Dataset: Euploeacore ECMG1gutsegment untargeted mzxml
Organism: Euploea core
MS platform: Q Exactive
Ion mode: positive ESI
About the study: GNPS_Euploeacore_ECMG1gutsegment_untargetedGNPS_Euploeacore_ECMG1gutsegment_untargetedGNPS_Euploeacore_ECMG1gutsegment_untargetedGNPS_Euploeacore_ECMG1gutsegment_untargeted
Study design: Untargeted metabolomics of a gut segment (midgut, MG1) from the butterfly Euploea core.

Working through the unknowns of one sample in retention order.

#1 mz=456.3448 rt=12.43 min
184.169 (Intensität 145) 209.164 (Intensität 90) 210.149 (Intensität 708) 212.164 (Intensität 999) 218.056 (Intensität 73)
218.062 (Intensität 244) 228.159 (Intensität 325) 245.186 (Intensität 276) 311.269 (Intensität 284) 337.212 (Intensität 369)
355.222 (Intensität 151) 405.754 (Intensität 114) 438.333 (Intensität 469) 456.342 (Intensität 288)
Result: Tentative composition C24H46N3O5+. (p = 0.57).
Fragment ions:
456.342 C24H46N3O5+ (precursor)
438.333 C24H44N3O4+ (loss of H2O)
355.222 C18H31N2O5+
311.269 C18H35N2O2+
245.186 C12H25N2O3+
228.159 C12H22NO3+
212.164 C12H22NO2+
210.149 C12H20NO2+
209.164 C12H21N2O+
184.169 C11H22NO+

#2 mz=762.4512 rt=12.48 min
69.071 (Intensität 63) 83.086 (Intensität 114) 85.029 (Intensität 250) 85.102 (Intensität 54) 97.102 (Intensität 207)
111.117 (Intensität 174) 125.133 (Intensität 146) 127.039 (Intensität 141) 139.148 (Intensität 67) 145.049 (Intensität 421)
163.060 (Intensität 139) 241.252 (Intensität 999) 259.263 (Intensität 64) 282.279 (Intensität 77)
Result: By mass alone: 139.148 C10H19+, 125.133 C9H17+, 111.117 C8H15+, 97.102 C7H13+, 85.102 C6H13+, 85.029 C4H5O2+, 83.086 C6H11+, 69.071 C5H9+.

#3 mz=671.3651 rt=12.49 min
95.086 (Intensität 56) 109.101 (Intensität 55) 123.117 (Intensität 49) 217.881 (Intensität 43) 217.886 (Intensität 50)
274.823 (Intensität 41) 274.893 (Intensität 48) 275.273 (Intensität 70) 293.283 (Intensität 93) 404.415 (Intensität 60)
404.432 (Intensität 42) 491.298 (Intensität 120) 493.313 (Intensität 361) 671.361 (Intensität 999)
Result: By mass alone: 123.117 C9H15+, 109.101 C8H13+, 95.086 C7H11+.

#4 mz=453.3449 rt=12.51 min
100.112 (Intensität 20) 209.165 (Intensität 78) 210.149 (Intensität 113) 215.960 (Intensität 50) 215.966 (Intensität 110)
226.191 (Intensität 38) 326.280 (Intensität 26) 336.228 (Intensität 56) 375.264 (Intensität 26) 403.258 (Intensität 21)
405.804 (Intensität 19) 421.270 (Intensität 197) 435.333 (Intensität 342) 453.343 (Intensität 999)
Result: Tentatively O=C1CCCCC(=O)NCCCCCCNC(=O)CCCCC(=O)NCCCCCCN1 (C24H44N4O4, [M+H]+). Likely class: Lactams. This scan alone may not settle the call. (p = 0.60).
Fragment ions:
453.343 C24H45N4O4+ (precursor)
435.333 C24H43N4O3+ (loss of H2O)
375.264 C22H35N2O3+ (loss of C2H10N2O)
336.228 C18H30N3O3+
326.280 C18H36N3O2+
226.191 C12H24N3O+
210.149 C12H20NO2+
209.165 C12H21N2O+
100.112 C6H14N+
Structure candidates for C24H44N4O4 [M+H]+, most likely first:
O=C1CCCCC(=O)NCCCCCCNC(=O)CCCCC(=O)NCCCCCCN1 0.60
not listed 0.40

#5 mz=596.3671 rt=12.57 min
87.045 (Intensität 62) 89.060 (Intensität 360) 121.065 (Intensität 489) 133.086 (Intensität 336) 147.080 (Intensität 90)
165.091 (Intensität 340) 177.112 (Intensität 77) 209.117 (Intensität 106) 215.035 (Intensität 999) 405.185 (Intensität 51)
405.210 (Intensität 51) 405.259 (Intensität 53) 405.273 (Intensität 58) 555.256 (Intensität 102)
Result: By mass alone: 121.065 C8H9O+, 89.060 C4H9O2+, 87.045 C4H7O2+. Often a marker: 89.060 (polyethylene glycol unit); isomers are possible.

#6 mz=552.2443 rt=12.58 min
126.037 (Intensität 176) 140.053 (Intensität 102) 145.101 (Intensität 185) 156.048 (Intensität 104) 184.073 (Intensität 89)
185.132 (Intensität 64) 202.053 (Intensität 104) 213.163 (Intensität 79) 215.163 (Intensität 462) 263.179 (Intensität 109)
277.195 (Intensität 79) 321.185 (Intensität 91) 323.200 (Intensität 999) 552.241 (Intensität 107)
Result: By mass alone: 145.101 C11H13+.

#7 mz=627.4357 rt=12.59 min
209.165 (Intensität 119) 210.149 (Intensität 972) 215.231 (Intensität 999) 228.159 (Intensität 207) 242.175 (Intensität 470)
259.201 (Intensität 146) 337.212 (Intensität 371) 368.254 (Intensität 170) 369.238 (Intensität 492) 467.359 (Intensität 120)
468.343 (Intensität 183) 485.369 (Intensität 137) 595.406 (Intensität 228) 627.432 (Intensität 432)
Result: Ion C32H59N4O8+, likely [M+H]+ of C32H58N4O8; structure open. Likely class: Fatty Acyls. This scan alone may not settle the call. (p = 0.85).
Fragment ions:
627.432 C32H59N4O8+ (precursor)
595.406 C31H55N4O7+ (loss of CH4O)
485.369 C25H49N4O5+
468.343 C25H46N3O5+
369.238 C19H33N2O5+
368.254 C19H34N3O4+
337.212 C18H29N2O4+
259.201 C13H27N2O3+
242.175 C13H24NO3+
228.159 C12H22NO3+
210.149 C12H20NO2+
209.165 C12H21N2O+

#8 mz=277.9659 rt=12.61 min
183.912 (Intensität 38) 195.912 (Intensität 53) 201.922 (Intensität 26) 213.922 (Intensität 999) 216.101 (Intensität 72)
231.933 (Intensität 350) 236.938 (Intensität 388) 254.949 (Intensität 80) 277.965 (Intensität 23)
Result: Likely inorganic or metal-containing ion. (p = 0.80)
